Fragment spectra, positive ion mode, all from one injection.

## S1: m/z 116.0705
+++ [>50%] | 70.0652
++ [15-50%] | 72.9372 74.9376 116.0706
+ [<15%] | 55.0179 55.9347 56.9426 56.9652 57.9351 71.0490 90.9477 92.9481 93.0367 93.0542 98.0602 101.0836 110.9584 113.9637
[M+H]+ of C5H9NO2, probably Proline, O=C(O)C1CCCN1. Class: Carboxylic acids and derivatives. Confidence 0.82. It comes off at 219 s.
Annotated peaks: 116.0706 precursor; 70.0652 C4H8N+ pyrrolinium (proline/pyrrolidine immonium)
Structure candidates for C5H9NO2 [M+H]+, most likely first: 0.82 Proline, O=C(O)C1CCCN1; 0.18 other

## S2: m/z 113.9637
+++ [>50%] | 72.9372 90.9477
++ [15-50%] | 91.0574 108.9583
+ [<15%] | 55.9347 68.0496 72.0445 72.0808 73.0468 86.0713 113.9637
Reads as iron adduct ion (FeC2H4NO+). Confidence 0.97. It comes off at 219 s.

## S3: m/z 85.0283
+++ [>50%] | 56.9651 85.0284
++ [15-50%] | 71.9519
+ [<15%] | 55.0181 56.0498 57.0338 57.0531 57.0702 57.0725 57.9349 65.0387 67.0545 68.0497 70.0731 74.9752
Ion C4H5O2+, likely [M+H]+ of C4H4O2; structure open. It comes off at 220 s.

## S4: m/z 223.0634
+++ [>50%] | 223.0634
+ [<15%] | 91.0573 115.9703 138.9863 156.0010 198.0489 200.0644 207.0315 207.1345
Likely siloxane background ion. Confidence 0.95. It comes off at 220 s.

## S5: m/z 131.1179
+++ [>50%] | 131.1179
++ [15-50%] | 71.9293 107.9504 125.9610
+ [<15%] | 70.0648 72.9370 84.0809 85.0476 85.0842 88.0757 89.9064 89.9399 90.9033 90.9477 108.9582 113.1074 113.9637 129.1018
Composition C6H15N2O+; not identified further. It comes off at 220 s.

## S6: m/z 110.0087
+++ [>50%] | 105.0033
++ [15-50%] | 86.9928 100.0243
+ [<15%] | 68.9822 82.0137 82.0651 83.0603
Reads as magnesium adduct ion (MgC3H4NO2+). Confidence 0.96. It comes off at 220 s.

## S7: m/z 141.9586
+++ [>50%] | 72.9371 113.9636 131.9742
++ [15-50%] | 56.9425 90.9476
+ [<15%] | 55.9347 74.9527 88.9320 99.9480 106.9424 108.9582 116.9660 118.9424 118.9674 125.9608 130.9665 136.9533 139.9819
Likely inorganic or metal-containing ion. Confidence 0.80. It comes off at 221 s.

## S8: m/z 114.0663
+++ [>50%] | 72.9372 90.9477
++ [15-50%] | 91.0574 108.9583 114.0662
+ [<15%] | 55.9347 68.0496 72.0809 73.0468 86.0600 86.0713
Composition C4H8N3O+; not identified further. A better scan would help confirm this. Some main peaks are unassigned, so the spectrum may be mixed. It comes off at 221 s.

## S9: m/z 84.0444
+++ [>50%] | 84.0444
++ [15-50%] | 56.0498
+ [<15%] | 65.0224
Ion C4H6NO+, likely [M+H]+ of C4H5NO; structure open. A better scan would help confirm this. Confidence 0.80. It comes off at 221 s.
Annotated peaks: 84.0444 precursor; 56.0498 C3H6N+ loss of CO

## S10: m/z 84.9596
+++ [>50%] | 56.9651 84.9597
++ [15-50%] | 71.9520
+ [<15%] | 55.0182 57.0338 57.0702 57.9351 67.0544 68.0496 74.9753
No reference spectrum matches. No formula scored well. Precursor loses CO to 56.9651. It comes off at 221 s.

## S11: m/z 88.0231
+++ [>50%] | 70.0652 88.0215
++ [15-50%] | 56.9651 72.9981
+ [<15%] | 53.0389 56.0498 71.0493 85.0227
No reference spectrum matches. No formula scored well. Low-mass fragments fit 56.0498 C3H6N+. It comes off at 222 s.

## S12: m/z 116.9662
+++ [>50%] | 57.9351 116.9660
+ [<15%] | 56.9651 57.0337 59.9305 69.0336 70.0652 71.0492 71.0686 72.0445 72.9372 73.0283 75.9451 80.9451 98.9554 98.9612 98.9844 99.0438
Likely inorganic or metal-containing ion. Confidence 0.80. It comes off at 222 s.

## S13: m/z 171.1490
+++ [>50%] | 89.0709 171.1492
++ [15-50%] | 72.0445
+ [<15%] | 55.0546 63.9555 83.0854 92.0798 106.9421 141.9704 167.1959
Ion C9H19N2O+, likely [M+H]+ of C9H18N2O; structure open. Confidence 0.90. It comes off at 223 s.
Annotated peaks: 171.1492 precursor; 89.0709 C3H9N2O+ loss of C6H10; 83.0854 C6H11+ loss of C3H8N2O; 72.0445 C3H6NO+ loss of C6H13N
Structure candidates for C9H18N2O [M+H]+, most likely first: 0.28 3-Cyclohexyl-1,1-dimethylurea, CN(C)C(=O)NC1CCCCC1; 0.72 other

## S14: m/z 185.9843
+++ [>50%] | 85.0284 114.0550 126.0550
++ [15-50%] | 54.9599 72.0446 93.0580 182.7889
Reads as iron adduct ion (FeC5H8NO3+). A better scan would help confirm this. Confidence 0.89. It comes off at 223 s.

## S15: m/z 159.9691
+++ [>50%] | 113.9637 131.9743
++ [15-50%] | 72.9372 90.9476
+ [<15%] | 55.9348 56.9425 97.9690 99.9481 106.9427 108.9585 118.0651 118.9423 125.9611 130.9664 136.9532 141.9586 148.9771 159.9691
Likely inorganic or metal-containing ion. Confidence 0.80. It comes off at 223 s.

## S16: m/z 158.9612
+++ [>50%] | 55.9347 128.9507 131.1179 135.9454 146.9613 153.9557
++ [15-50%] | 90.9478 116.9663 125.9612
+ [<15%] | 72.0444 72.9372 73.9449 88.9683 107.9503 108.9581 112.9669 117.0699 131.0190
Likely inorganic or metal-containing ion. Confidence 0.80. It comes off at 223 s.

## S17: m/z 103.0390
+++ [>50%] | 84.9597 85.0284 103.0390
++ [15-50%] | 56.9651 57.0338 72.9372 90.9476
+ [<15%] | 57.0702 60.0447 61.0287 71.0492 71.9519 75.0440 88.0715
Ion C4H7O3+, likely [M+H]+ of C4H6O3; structure open. It comes off at 224 s.

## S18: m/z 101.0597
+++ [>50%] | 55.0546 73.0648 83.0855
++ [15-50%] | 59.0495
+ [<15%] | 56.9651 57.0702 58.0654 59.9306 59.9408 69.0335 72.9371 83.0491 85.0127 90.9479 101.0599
Ion C5H9O2+, likely [M+H]+ of C5H8O2; structure open. Confidence 0.99. It comes off at 226 s.
Annotated peaks: 101.0599 precursor; 73.0648 C4H9O+ loss of CO; 69.0335 C4H5O+ loss of CH4O; 59.0495 C3H7O+ loss of C2H2O; 57.0702 C4H9+ loss of CO2; 55.0546 C4H7+ loss of CH2O2
Structure candidates for C5H8O2 [M+H]+, most likely first: 0.26 Methyl methacrylate, C=C(C)C(=O)OC; 0.05 Tiglic acid, CC=C(C)C(=O)O; 0.69 other

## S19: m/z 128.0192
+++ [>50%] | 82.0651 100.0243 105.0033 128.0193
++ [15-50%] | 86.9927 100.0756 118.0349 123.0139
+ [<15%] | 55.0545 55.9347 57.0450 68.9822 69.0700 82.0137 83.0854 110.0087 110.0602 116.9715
Reads as magnesium adduct ion (MgC3H6NO3+). Confidence 0.67. It comes off at 226 s.

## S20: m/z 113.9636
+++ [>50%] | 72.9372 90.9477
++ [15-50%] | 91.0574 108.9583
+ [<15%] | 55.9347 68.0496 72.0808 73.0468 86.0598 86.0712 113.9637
Reads as iron adduct ion (FeC2H4NO+). Confidence 0.97. It comes off at 226 s.

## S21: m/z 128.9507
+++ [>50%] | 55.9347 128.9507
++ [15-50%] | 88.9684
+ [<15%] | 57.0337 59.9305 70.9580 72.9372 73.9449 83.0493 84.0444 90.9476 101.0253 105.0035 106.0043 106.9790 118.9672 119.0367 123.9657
Likely inorganic or metal-containing ion. Confidence 0.80. It comes off at 227 s.

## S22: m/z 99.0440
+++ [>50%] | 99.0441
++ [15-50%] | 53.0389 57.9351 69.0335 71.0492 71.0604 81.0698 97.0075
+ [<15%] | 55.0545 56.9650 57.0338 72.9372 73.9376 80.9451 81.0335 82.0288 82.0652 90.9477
Composition C5H7O2+; not identified further. It comes off at 227 s.

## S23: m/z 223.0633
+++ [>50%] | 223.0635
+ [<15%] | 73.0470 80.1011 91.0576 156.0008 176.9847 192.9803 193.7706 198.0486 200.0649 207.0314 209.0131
Likely siloxane background ion. Confidence 0.95. It comes off at 227 s.

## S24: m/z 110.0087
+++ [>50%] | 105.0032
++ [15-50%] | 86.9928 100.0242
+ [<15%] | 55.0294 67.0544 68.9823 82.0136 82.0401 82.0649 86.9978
Reads as magnesium adduct ion (MgC3H4NO2+). Confidence 0.96. It comes off at 227 s.

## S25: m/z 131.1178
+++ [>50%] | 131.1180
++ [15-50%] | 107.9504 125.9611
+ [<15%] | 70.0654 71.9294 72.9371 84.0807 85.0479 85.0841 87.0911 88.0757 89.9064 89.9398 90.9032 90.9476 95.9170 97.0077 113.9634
Composition C6H15N2O+; not identified further. It comes off at 227 s.

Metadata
Organism or sample type: Homo sapiens
Sample metadata: method: LC-MS/MS positive, data-dependent MS2 setting IE0; material: serum (reference material SRM 971)
Data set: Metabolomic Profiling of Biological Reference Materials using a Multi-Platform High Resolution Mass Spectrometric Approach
Tags: Metabolomics, Biofluid
Repository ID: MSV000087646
